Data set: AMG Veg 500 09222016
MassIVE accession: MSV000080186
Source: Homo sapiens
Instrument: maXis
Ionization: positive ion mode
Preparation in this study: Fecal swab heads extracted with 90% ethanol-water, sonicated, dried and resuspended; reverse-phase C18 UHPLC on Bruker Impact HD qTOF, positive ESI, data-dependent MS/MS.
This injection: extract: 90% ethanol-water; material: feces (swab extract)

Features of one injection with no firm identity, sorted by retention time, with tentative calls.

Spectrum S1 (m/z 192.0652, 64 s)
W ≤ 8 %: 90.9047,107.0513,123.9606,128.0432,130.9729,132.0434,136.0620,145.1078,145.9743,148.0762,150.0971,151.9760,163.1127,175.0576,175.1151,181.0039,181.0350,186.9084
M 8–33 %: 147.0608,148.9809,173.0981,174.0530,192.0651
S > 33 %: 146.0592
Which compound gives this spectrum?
Best ion formula, uncertain: C10H10NO3+. The call may need more than this one scan.
Annotated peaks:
192.0651 C10H10NO3+ (precursor)
148.0762 C9H10NO+ (CO2 lost)
146.0592 C9H8NO+ (CH2O2 lost)
132.0434 C8H6NO+ (C2H4O2 lost)
Possible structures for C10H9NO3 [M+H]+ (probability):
(2-oxo-2,3-dihydro-1H-indol-3-yl)acetic acid, O=C(O)CC1C(O)=Nc2ccccc21 0.42
not listed 0.58

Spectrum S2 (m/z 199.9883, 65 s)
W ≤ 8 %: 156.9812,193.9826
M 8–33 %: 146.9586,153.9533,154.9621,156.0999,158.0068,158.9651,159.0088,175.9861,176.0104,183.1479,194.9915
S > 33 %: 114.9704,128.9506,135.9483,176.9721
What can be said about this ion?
Likely inorganic or metal-containing ion.

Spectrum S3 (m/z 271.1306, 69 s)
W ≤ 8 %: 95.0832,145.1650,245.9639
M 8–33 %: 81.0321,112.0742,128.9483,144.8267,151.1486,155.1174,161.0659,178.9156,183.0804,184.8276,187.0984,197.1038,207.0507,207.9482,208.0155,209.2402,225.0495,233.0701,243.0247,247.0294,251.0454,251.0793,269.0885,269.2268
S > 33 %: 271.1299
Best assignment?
Best ion formula, uncertain: C15H20NaO3+. Some main peaks are unassigned, so the spectrum may be mixed.

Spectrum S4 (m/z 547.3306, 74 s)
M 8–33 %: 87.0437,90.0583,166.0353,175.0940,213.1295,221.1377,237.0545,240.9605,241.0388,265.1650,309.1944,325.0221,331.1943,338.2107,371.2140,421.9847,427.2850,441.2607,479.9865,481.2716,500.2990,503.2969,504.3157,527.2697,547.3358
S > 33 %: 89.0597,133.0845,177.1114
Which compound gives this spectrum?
[M+H]+ of C24H50O13, probably dodecaethylene glycol, OCCOCCOCCOCCOCCOCCOCCOCCOCCOCCOCCOCCO.

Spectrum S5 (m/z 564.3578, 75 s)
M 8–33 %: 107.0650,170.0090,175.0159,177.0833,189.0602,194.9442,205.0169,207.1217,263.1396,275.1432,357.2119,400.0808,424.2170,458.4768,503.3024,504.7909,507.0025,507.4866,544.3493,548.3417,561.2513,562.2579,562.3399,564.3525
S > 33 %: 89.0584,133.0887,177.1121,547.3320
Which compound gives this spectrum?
Best ion formula, uncertain: C24H54NO13+.

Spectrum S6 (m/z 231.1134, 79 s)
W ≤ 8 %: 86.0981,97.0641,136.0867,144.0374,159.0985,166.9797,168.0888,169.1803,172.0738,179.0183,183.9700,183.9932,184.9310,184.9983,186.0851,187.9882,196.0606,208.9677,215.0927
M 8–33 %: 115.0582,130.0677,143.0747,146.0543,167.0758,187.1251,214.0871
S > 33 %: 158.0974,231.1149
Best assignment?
Likely formula C13H14N2O2 ([M+H]+, ion C13H15N2O2+).

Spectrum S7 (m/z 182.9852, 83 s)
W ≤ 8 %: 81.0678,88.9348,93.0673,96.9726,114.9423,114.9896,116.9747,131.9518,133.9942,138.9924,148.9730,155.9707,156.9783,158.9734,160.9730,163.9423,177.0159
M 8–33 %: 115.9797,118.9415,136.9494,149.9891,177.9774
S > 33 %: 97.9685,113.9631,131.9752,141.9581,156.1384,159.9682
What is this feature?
Likely inorganic or metal-containing ion.

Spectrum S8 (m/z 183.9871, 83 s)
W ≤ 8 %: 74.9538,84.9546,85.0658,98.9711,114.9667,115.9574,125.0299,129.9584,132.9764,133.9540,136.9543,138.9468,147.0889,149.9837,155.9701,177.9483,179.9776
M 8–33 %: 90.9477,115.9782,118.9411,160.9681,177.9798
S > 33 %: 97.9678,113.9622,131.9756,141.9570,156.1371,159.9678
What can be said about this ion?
Likely inorganic or metal-containing ion.

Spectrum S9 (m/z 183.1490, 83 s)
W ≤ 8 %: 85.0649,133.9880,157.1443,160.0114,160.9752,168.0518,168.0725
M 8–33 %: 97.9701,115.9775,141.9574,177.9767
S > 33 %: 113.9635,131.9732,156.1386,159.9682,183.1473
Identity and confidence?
Likely formula C10H18N2O ([M+H]+, ion C10H19N2O+). Some main peaks are unassigned, so the spectrum may be mixed.

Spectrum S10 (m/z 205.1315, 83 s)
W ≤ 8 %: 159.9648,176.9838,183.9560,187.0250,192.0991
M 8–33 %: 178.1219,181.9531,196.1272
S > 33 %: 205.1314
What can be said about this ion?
Best ion formula, uncertain: C10H18N2NaO+. A better scan would help confirm this.

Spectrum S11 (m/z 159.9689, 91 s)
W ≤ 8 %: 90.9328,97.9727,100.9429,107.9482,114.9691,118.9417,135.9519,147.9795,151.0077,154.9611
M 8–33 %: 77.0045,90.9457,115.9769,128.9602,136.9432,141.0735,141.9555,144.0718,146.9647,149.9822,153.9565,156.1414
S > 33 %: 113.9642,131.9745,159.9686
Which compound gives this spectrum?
Likely inorganic or metal-containing ion.

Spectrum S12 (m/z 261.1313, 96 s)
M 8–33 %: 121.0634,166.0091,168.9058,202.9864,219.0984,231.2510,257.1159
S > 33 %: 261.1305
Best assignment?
Best ion formula, uncertain: C10H22NaO6+. This ion alone may not settle the call.

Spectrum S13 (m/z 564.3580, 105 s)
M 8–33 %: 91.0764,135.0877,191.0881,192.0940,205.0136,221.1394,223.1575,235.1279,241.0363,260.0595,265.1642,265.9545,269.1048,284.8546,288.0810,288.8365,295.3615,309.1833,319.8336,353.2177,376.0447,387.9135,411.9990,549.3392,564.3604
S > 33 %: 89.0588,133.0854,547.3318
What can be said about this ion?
[M+NH4]+ of C24H50O13, probably dodecaethylene glycol, OCCOCCOCCOCCOCCOCCOCCOCCOCCOCCOCCOCCO. Class: Organooxygen compounds.
Annotated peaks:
564.3604 C24H54NO13+ (precursor)
547.3318 C24H51O13+ (NH3 lost)
309.1833 C21H25O2+
265.1642 C12H25O6+
223.1575 C13H21NO2+•
192.0940 C15H12+•
133.0854 C6H13O3+
89.0588 C4H9O2+
Possible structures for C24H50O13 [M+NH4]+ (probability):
dodecaethylene glycol, OCCOCCOCCOCCOCCOCCOCCOCCOCCOCCOCCOCCO 0.85
not listed 0.15

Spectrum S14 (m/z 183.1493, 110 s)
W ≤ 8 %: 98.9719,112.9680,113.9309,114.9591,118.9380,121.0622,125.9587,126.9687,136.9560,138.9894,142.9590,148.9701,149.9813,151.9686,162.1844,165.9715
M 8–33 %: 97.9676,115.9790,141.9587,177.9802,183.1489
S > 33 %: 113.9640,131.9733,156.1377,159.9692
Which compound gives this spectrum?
Likely formula C10H18N2O ([M+H]+, ion C10H19N2O+). Some main peaks are unassigned, so the spectrum may be mixed.

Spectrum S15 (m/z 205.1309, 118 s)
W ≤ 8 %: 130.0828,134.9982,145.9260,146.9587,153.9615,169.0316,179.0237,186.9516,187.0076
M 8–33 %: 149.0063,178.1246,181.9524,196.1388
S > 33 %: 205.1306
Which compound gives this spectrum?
Best ion formula, uncertain: C10H18N2NaO+. A better scan would help confirm this.

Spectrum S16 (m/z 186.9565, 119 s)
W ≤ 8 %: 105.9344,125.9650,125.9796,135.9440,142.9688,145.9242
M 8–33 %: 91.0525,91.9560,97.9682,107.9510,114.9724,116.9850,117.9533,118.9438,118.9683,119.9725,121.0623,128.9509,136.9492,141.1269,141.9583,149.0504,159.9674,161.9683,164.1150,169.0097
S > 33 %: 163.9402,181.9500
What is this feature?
Likely inorganic or metal-containing ion.

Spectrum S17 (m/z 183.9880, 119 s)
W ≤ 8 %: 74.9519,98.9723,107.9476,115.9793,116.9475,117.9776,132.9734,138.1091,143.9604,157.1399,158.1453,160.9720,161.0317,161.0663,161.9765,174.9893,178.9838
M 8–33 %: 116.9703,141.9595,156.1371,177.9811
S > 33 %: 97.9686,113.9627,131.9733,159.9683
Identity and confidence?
Likely inorganic or metal-containing ion.

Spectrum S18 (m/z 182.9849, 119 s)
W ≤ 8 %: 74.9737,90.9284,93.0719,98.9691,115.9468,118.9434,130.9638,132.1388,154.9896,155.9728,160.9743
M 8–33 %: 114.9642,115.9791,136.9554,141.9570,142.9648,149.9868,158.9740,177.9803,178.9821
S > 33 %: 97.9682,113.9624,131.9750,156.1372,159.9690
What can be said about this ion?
Likely inorganic or metal-containing ion.

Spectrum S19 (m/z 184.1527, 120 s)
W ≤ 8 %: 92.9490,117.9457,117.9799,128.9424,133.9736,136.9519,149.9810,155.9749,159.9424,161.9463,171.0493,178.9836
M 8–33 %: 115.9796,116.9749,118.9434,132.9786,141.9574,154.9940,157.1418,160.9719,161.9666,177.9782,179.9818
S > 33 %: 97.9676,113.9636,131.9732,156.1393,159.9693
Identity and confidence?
Likely inorganic or metal-containing ion.
